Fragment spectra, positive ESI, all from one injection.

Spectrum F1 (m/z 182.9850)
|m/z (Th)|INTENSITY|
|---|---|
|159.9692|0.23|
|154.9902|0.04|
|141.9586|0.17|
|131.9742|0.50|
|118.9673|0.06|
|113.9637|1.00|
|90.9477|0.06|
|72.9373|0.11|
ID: Reads as inorganic or metal-containing ion. Estimated probability 0.80. Eluted at 8.2 min.

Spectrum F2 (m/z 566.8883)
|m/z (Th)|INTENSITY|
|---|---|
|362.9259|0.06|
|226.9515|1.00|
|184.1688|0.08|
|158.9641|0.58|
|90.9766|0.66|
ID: Reads as inorganic or metal-containing ion. Estimated probability 0.80. Eluted at 8.2 min.

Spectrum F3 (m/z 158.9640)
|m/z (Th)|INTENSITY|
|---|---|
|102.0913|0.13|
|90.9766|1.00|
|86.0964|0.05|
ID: Reads as inorganic or metal-containing ion. Estimated probability 0.80. Eluted at 8.3 min.

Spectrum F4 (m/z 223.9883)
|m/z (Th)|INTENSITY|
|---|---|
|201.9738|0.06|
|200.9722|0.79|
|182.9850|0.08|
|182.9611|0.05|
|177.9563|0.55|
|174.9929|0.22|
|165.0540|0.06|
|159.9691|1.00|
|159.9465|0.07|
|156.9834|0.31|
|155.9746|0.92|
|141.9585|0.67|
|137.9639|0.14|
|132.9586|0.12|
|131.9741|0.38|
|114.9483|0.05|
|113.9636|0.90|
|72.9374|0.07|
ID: Reads as inorganic or metal-containing ion. Estimated probability 0.80. Eluted at 8.4 min.

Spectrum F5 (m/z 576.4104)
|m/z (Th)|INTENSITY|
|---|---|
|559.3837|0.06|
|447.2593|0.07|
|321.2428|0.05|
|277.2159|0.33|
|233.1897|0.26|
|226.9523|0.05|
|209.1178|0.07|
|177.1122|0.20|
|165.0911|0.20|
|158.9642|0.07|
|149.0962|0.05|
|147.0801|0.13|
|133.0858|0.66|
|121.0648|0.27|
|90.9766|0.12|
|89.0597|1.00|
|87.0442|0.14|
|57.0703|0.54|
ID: Tentatively Anapoe-X-114, CC(C)(C)CC(C)(C)c1ccc(OCCOCCOCCOCCOCCOCCOCCOCCO)cc1 (C30H54O9, [M+NH4]+). Estimated probability 0.53. Eluted at 8.2 min.
Annotated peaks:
- 559.3837 C30H55O9+ (NH3 lost)
- 447.2593 C22H39O9+ (C8H19N lost)
- 277.2159 C18H29O2+
- 233.1897 C16H25O+
- 209.1178 C12H17O3+
- 177.1122 C8H17O4+
- 165.0911 C10H13O2+
- 149.0962 C10H13O+
- 147.0801 C10H11O+
- 133.0858 C6H13O3+
- 121.0648 C8H9O+
- 89.0597 C4H9O2+
- 87.0442 C4H7O2+
- 57.0703 C4H9+
Candidates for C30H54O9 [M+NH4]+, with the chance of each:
- Anapoe-X-114, CC(C)(C)CC(C)(C)c1ccc(OCCOCCOCCOCCOCCOCCOCCOCCO)cc1 (0.53)
- CCCCCCCCc1ccc(OCCOCCOCCOCCOCCOCCOCCOCCO)cc1 (0.11)
- none of these (0.36)

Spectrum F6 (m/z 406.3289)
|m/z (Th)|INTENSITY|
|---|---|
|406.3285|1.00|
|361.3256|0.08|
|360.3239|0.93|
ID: Best ion formula, uncertain: C23H45NNaO3+. A better scan would help confirm this. Estimated probability 0.90. Eluted at 8.3 min.
Annotated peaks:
- 406.3285 C23H45NNaO3+ (precursor)
- 360.3239 C22H43NNaO+ (CH2O2 lost)
Candidates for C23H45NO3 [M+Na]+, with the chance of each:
- Serinolamide A, CCCCCCCCCCCCCC=CCCC(=O)N(C)C(CO)COC (0.21)
- 11-(dodecanoylamino)undecanoic acid, CCCCCCCCCCCC(=O)NCCCCCCCCCCC(=O)O (0.04)
- none of these (0.75)

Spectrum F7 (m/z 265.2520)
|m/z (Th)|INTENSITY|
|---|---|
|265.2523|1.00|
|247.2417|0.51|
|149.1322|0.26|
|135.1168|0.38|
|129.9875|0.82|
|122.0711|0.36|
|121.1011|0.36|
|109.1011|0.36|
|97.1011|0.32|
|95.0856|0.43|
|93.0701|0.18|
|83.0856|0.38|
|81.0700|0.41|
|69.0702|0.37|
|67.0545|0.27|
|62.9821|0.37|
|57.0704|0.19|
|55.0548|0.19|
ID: Best ion formula, uncertain: C18H33O+. Likely class: Fatty Acyls. Estimated probability 0.58. Eluted at 8.2 min.
Annotated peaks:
- 265.2523 C18H33O+ (precursor)
- 247.2417 C18H31+ (H2O lost)
- 149.1322 C11H17+ (C7H16O lost)
- 135.1168 C10H15+ (C8H18O lost)
- 121.1011 C9H13+ (C9H20O lost)
- 109.1011 C8H13+ (C10H20O lost)
- 97.1011 C7H13+ (C11H20O lost)
- 95.0856 C7H11+ (C11H22O lost)
- 93.0701 C7H9+ (C11H24O lost)
- 83.0856 C6H11+ (C12H22O lost)
- 81.0700 C6H9+ (C12H24O lost)
- 69.0702 C5H9+ (C13H24O lost)
- 67.0545 C5H7+ (C13H26O lost)
- 57.0704 C4H9+
- 55.0548 C4H7+

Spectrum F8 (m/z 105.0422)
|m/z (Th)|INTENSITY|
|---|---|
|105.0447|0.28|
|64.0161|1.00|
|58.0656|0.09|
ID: Best ion formula, uncertain: C4H6N2Na+. A better scan would help confirm this. Estimated probability 0.83. Eluted at 8.3 min.
Annotated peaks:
- 64.0161 C2H3NNa+ (C2H3N lost)

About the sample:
Organism: Homo sapiens
Mass spectrometer: Q Exactive
Study design: Human stool samples were stored either dry or in buffer to optimise fecal metabolomics sample handling. Paired samples from the same specimens were compared between the two storage conditions, alongside blanks, washes and standard mixes.
Sample: material: stool; treatment: stored in buffer; method: C18 RP UHPLC positive, Q Exactive
Study: Neurogerm Core buffer-stored samples.
Keywords: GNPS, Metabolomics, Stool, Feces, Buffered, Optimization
